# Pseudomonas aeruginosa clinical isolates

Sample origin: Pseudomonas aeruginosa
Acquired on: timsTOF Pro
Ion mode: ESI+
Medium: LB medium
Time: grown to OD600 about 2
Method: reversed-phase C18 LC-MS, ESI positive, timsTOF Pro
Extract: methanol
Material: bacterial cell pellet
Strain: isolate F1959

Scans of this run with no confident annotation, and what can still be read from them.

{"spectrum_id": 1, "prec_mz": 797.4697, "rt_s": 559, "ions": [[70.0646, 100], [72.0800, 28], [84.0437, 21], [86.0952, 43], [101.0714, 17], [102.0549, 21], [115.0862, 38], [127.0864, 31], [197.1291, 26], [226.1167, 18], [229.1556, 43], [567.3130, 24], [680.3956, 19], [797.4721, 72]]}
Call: By mass alone: 115.0862 C5H11N2O+, 102.0549 C4H8NO2+, 101.0714 C4H9N2O+, 84.0437 C4H6NO+, 70.0646 C4H8N+.

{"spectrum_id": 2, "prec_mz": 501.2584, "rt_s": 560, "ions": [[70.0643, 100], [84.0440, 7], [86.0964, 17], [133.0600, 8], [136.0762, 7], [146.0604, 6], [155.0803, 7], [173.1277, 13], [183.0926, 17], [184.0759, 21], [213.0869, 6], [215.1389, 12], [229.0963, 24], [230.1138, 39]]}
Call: By mass alone: 136.0762 C8H10NO+, 86.0964 C5H12N+, 84.0440 C4H6NO+.

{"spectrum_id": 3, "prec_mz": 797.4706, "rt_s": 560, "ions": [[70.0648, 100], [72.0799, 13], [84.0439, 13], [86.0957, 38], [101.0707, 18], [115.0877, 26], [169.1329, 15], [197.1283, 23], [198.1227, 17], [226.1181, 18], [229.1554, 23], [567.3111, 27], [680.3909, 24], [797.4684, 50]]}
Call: By mass alone: 101.0707 C4H9N2O+, 86.0957 C5H12N+, 84.0439 C4H6NO+, 70.0648 C4H8N+.
